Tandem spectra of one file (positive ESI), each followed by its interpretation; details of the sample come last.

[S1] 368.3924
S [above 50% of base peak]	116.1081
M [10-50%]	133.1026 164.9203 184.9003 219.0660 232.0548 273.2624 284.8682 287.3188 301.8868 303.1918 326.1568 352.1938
No annotation. Observed at 9.9 min.

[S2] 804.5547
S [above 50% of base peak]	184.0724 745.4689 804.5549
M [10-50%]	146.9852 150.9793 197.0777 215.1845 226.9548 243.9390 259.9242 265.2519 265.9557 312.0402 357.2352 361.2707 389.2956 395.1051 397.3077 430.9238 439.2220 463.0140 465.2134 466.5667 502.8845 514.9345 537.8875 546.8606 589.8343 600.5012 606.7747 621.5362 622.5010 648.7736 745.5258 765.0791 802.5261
Tentative composition C46H79NO8P+. This scan alone may not settle the call. Observed at 9.9 min.

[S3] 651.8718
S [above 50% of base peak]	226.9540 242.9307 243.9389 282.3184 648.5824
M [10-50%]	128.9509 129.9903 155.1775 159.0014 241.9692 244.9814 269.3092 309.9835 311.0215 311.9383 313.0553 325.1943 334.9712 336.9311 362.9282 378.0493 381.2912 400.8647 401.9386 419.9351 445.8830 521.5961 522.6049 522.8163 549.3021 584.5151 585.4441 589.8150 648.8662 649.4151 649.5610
Reads as inorganic or metal-containing ion. Observed at 10.5 min.

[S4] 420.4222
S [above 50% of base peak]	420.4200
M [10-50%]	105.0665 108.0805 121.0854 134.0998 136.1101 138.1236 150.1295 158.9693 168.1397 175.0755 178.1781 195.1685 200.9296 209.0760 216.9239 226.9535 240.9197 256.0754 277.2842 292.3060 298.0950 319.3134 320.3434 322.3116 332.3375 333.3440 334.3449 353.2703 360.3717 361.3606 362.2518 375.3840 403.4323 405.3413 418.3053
Unassigned. Observed at 10.8 min.

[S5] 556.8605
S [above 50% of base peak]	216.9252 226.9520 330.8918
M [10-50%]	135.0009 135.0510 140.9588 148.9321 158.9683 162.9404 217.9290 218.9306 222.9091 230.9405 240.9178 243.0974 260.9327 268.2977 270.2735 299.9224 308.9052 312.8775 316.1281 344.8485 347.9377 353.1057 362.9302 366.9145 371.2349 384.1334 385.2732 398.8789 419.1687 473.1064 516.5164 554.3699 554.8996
Reads as inorganic or metal-containing ion. Observed at 10.9 min.

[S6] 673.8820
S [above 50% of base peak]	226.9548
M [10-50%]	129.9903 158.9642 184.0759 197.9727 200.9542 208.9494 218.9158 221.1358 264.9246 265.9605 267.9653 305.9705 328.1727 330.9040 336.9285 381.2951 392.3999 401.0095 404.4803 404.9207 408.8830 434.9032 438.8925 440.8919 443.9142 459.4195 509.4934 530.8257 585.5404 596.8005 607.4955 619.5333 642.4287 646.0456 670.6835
Reads as inorganic or metal-containing ion. Observed at 11.2 min.

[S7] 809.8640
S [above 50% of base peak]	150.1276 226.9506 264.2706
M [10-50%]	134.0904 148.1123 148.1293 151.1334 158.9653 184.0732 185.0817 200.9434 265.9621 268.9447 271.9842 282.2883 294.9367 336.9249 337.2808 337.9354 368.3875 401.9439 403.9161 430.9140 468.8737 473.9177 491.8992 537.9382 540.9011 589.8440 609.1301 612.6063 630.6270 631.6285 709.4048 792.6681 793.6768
No annotation. Observed at 12.9 min.

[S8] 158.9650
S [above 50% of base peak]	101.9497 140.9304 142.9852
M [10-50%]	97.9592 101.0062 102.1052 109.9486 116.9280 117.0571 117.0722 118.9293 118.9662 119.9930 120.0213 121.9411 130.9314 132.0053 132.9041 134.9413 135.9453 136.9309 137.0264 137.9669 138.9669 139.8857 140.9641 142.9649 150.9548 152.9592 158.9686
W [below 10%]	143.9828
Reads as inorganic or metal-containing ion. Observed at 13.5 min.

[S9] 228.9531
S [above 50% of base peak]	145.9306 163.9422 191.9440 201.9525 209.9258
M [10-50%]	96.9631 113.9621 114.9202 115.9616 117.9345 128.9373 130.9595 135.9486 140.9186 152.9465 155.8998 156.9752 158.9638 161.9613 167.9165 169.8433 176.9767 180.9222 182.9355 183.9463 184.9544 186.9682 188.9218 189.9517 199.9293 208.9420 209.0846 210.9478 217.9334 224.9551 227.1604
Reads as inorganic or metal-containing ion. Observed at 13.9 min.

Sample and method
Organism: Homo sapiens
Mass spectrometer: maXis
Preparation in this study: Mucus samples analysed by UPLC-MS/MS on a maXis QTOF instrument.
Sample metadata: material: sinus mucus
Dataset: CF sinusitis samples
Keywords: cystic fibrosis, sinusitis, sputum
